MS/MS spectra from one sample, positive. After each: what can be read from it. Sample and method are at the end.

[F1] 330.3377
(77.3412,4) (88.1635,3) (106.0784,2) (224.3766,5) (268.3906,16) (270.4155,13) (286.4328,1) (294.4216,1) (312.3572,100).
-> Composition C20H44NO2+; not identified further. A better scan would help confirm this. Some main peaks are unassigned, so the spectrum may be mixed. It comes off at 29.3 min.

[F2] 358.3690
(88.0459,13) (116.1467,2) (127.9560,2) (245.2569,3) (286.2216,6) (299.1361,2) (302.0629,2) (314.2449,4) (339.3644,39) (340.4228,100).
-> Ion formula probably C22H48NO2+. It comes off at 29.3 min.

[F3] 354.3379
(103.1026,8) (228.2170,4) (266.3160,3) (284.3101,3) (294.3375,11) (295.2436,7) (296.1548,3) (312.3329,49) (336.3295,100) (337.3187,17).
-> Ion formula probably C22H44NO2+. It comes off at 29.3 min.

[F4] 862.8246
(240.2959,22) (268.3142,30) (384.4615,5) (563.7011,19) (577.5959,100)[C39H77O2+] (579.5743,22)[C38H75O3+] (589.7394,7) (591.6668,6) (605.6271,92)[C41H81O2+] (846.0005,6).
-> Ion formula probably C55H108NO5+. It comes off at 29.3 min.

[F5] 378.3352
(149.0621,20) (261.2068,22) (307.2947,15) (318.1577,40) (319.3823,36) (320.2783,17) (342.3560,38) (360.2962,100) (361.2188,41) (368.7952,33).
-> Ion formula probably C22H45NNaO2+. Another ion of the same compound would help confirm this. Some main peaks are unassigned, so the spectrum may be mixed. It comes off at 29.3 min.

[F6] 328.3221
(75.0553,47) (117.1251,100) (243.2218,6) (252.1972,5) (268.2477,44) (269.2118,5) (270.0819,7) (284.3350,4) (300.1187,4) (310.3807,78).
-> Composition C20H42NO2+; not identified further. Some main peaks are unassigned, so the spectrum may be mixed. It comes off at 29.3 min.

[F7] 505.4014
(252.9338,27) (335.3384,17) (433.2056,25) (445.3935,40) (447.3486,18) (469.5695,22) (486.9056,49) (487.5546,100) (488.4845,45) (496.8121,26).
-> Ion formula probably C30H53N2O4+. A better scan would help confirm this. Some main peaks are unassigned, so the spectrum may be mixed. It comes off at 29.4 min.

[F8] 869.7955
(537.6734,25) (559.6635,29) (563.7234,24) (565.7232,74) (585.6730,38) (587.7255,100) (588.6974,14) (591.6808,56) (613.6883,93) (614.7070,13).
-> Ion formula probably C55H106NaO5+. Another ion of the same compound would help confirm this. It comes off at 29.4 min.

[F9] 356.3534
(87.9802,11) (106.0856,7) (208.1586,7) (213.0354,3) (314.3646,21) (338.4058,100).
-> Composition C22H46NO2+; not identified further. Some main peaks are unassigned, so the spectrum may be mixed. It comes off at 29.4 min.

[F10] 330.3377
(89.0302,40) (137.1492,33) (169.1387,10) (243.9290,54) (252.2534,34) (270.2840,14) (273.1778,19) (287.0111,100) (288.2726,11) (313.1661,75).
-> Ion formula probably C20H44NO2+. Some main peaks are unassigned, so the spectrum may be mixed. It comes off at 29.4 min.

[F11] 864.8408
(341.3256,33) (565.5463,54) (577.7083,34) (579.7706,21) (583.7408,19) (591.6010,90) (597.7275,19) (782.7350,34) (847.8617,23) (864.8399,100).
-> Ion formula probably C55H110NO5+. A better scan would help confirm this. It comes off at 29.4 min.

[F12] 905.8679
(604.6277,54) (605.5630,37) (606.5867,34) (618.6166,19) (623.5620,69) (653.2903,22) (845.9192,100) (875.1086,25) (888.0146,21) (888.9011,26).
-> Ion formula probably C57H113N2O5+. Another ion of the same compound would help confirm this. It comes off at 29.5 min.

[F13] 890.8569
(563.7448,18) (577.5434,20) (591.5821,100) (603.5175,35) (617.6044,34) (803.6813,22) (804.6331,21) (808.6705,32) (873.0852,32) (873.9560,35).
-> Ion formula probably C57H112NO5+. It comes off at 29.5 min.

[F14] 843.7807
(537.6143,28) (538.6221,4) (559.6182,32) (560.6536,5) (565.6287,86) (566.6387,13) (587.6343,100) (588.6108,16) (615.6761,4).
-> Ion formula probably C53H104NaO5+. Another ion of the same compound would help confirm this. It comes off at 29.5 min.

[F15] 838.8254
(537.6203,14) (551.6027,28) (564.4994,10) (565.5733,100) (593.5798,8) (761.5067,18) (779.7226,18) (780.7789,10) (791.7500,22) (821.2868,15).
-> Ion formula probably C53H108NO5+. A better scan would help confirm this. It comes off at 29.5 min.

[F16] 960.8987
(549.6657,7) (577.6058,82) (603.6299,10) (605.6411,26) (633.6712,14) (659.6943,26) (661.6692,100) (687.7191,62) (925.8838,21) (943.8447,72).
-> Ion formula probably C61H118NO6+. It comes off at 29.5 min.

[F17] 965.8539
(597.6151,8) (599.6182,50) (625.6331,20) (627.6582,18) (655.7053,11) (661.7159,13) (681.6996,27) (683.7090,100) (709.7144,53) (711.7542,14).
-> Ion formula probably C61H114NaO6+. A better scan would help confirm this. It comes off at 29.5 min.

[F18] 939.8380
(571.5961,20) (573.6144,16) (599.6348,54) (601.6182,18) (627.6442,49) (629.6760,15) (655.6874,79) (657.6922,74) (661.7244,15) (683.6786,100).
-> Ion formula probably C59H112NaO6+. A better scan would help confirm this. It comes off at 29.6 min.

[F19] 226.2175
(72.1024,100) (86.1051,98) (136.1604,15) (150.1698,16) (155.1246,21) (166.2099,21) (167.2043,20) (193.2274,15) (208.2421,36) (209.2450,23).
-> Ion formula probably C14H28NO+. A better scan would help confirm this. Some main peaks are unassigned, so the spectrum may be mixed. It comes off at 29.6 min.

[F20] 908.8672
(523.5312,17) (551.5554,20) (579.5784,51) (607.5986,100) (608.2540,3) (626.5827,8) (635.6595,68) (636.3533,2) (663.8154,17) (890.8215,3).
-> Composition C57H114NO6+; not identified further. A better scan would help confirm this. It comes off at 29.6 min.

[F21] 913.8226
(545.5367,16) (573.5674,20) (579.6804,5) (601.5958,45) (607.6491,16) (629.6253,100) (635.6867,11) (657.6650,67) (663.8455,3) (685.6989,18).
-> Composition C57H110NaO6+; not identified further. A better scan would help confirm this. It comes off at 29.6 min.

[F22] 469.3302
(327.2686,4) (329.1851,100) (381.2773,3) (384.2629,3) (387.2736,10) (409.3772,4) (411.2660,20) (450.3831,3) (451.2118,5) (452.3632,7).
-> Ion formula probably C28H46NaO4+. A better scan would help confirm this. Some main peaks are unassigned, so the spectrum may be mixed. It comes off at 29.7 min.

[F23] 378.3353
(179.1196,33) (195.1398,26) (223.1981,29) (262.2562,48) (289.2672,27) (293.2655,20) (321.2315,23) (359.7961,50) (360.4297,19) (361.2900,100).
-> Composition C22H45NNaO2+; not identified further. Another ion of the same compound would help confirm this. Some main peaks are unassigned, so the spectrum may be mixed. It comes off at 29.8 min.

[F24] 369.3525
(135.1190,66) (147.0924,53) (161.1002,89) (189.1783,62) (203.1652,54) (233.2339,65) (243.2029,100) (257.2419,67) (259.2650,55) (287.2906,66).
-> Composition C27H45+; not identified further. A better scan would help confirm this. Some main peaks are unassigned, so the spectrum may be mixed. It comes off at 29.8 min.

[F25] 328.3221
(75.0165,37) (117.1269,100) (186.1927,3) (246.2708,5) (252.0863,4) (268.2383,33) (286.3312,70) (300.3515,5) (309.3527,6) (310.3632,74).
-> Ion formula probably C20H42NO2+. Some main peaks are unassigned, so the spectrum may be mixed. It comes off at 29.8 min.

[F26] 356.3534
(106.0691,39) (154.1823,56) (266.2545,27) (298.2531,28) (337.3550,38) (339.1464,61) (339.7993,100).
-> Composition C22H46NO2+; not identified further. Some main peaks are unassigned, so the spectrum may be mixed. It comes off at 29.9 min.

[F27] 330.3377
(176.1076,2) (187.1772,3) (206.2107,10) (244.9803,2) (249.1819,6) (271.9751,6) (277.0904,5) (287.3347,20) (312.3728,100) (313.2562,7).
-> Ion formula probably C20H44NO2+. Some main peaks are unassigned, so the spectrum may be mixed. It comes off at 29.9 min.

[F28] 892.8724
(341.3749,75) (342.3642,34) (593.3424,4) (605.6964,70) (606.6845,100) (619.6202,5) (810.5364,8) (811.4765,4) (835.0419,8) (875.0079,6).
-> Ion formula probably C57H114NO5+. A better scan would help confirm this. It comes off at 29.9 min.

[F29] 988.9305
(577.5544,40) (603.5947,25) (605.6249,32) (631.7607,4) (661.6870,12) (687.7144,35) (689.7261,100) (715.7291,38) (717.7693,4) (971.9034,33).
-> Ion formula probably C63H122NO6+. It comes off at 29.9 min.

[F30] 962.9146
(549.5014,9) (551.5547,7) (577.5732,95) (579.6210,14) (605.6050,16) (661.7125,39) (663.7040,100)[C45H91O2+] (689.7057,89) (945.3169,8) (945.9551,19).
-> Ion formula probably C61H120NO6+. Estimated probability 0.79. It comes off at 30.0 min.

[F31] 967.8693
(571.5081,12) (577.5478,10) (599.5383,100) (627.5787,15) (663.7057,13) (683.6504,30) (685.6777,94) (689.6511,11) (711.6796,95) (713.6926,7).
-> Composition C61H116NaO6+; not identified further. Another ion of the same compound would help confirm this. It comes off at 30.1 min.

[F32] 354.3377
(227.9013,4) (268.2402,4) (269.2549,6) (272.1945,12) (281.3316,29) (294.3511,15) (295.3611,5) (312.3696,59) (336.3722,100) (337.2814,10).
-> Ion formula probably C22H44NO2+. Some main peaks are unassigned, so the spectrum may be mixed. It comes off at 30.1 min.

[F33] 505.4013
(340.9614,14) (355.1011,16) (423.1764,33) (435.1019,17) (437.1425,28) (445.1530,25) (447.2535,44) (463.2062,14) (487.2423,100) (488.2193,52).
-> Ion formula probably C30H53N2O4+. A better scan would help confirm this. Some main peaks are unassigned, so the spectrum may be mixed. It comes off at 30.1 min.

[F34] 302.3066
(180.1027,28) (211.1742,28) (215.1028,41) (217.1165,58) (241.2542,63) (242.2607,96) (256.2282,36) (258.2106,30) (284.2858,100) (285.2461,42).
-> Ion formula probably C18H40NO2+. Some main peaks are unassigned, so the spectrum may be mixed. It comes off at 30.2 min.

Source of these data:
Sample origin: Homo sapiens
Instrument: LTQ Orbitrap Velos
Preparation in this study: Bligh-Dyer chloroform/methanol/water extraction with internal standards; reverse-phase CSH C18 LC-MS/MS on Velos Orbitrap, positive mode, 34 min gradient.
This injection: material: cells; treatment: empty vector control (PLVX); strain: HEK293T; time: 48 h
Study: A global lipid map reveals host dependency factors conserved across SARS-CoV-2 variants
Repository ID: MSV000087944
